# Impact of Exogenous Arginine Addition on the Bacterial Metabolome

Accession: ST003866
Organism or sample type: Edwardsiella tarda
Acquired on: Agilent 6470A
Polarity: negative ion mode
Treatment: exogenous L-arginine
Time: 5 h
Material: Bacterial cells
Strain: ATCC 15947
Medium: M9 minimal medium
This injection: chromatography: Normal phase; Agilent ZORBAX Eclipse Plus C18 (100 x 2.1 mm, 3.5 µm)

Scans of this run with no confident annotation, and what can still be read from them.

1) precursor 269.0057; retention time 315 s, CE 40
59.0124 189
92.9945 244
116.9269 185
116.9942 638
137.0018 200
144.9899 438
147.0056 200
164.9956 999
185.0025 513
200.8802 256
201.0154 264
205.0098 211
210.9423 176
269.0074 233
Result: Ion formula probably C7H4F7O3-. Confidence 0.69. The spectrum may be mixed.
Annotated peaks: 205.0098 = C6H3F6O- (CHFO2 lost) | 164.9956 = C6HF4O- | 147.0056 = C6H2F3O- | 116.9942 = C5F3- | 92.9945 = C3F3- | 59.0124 = C2H3O2-

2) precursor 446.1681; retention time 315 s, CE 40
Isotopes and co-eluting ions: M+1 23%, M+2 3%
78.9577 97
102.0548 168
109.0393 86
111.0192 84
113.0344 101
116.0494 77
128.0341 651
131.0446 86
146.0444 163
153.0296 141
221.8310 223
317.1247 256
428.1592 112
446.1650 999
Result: Precursor loses C5H7NO3 to 317.1247.

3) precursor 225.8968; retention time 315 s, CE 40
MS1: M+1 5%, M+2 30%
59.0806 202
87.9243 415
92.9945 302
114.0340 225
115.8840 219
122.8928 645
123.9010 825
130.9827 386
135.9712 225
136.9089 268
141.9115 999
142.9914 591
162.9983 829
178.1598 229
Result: Likely inorganic or metal-containing ion. Confidence 0.80.

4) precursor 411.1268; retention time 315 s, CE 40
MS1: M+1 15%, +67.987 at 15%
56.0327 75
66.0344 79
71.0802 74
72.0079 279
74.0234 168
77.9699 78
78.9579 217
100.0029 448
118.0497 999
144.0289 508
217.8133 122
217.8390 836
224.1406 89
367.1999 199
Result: Likely N6-Threonylcarbamoyladenosine, CC(O)C(NC(=O)Nc1ncnc2c1ncn2C1OC(CO)C(O)C1O)C(=O)O (C15H20N6O8, [M-H]-). Confidence 0.79.
Chance of each structure for C15H20N6O8 [M-H]-: N6-Threonylcarbamoyladenosine, CC(O)C(NC(=O)Nc1ncnc2c1ncn2C1OC(CO)C(O)C1O)C(=O)O 0.79 | not listed 0.21
Annotated peaks: 144.0289 = C5H6NO4- (piece *C(=O)NC(C(=O)O)C(C)O) | 118.0497 = C4H8NO3- (piece *NC(C(=O)O)C(C)O) | 100.0029 = C3H2NO3- | 74.0234 = C2H4NO2- glycinate | 72.0079 = C2H2NO2- | 66.0344 = C4H4N-

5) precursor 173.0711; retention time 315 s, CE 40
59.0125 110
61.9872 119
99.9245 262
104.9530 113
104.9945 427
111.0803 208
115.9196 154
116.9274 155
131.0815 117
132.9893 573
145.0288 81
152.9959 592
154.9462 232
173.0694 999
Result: Unknown. The spectrum may be mixed.

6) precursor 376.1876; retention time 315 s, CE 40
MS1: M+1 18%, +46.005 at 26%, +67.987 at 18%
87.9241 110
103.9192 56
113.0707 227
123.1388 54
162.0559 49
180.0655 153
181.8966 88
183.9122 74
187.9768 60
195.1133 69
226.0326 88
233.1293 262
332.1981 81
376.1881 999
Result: [M-H]- of C19H27N3O5; a weak lead is Val-Pro-Tyr, CC(C)C(N)C(=O)N1CCCC1C(=O)NC(Cc1ccc(O)cc1)C(=O)O or something close to it. Class: Carboxylic acids and derivatives. A better scan would help confirm this. Confidence 0.52.
Chance of each structure for C19H27N3O5 [M-H]-: Val-Pro-Tyr, CC(C)C(N)C(=O)N1CCCC1C(=O)NC(Cc1ccc(O)cc1)C(=O)O 0.52 | not listed 0.48
Annotated peaks: 376.1881 = precursor | 332.1981 = C18H26N3O3- (CO2 lost) | 233.1293 = C13H17N2O2- | 195.1133 = C10H15N2O2- | 180.0655 = C9H10NO3- | 162.0559 = C9H8NO2- | 113.0707 = C5H9N2O-

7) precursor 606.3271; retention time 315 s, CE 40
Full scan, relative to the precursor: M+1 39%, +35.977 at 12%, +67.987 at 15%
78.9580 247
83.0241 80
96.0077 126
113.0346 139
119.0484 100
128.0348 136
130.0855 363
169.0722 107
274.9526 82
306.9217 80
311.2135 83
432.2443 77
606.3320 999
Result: No annotation.

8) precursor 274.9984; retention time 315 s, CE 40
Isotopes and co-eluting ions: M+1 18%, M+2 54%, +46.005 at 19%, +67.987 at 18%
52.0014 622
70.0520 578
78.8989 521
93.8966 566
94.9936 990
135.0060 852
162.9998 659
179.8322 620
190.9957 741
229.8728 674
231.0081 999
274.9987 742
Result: Ion formula probably C11H6F3O3S-. Confidence 0.63.
Annotated peaks: 274.9987 = precursor | 231.0081 = C10H6F3OS- (CO2 lost) | 135.0060 = C5H2F3O-

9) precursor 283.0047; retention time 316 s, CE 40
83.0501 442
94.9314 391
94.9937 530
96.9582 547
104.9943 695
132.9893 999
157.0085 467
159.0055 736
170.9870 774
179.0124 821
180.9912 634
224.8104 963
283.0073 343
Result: Ion formula probably C7H5F6O5-. This ion alone may not settle the call. Confidence 0.90. The spectrum may be mixed.
Annotated peaks: 179.0124 = C4H4F5O2- | 159.0055 = C4H3F4O2- | 157.0085 = C5H2F5- | 132.9893 = C5F3O- | 104.9943 = C4F3-

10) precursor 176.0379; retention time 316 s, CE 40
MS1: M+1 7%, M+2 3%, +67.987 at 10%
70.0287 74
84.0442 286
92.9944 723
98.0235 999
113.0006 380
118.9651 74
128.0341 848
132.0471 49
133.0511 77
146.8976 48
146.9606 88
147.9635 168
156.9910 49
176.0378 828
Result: Precursor loses CH4S to 128.0341.

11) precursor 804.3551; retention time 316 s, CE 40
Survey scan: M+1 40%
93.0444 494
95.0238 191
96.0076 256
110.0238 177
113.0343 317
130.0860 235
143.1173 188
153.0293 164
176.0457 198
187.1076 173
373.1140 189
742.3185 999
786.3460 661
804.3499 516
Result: Precursor loses H2O to 786.3460.

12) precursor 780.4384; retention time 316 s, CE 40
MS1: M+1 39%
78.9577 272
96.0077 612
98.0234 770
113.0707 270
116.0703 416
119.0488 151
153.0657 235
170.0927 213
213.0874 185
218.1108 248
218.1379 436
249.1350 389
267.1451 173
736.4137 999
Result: Unassigned.

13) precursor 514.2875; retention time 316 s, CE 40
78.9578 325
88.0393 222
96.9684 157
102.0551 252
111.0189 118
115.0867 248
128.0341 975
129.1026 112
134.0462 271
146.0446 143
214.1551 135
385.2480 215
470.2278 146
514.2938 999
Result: Not annotated. The spectrum may be mixed.

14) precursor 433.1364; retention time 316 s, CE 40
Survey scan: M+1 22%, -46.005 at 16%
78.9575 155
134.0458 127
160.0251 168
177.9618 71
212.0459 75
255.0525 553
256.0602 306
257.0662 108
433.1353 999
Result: Ion formula probably C19H21N4O8-. This ion alone may not settle the call. Confidence 0.71.
Annotated peaks: 433.1353 = precursor | 256.0602 = C14H10NO4- | 212.0459 = C11H6N3O2- | 177.9618 = C3NO8- | 160.0251 = C5H6NO5- | 134.0458 = C4H8NO4-

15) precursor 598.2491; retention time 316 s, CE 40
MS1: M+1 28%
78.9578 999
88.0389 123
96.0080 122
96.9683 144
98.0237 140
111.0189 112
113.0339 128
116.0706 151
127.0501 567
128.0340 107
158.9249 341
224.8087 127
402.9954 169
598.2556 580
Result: No annotation.
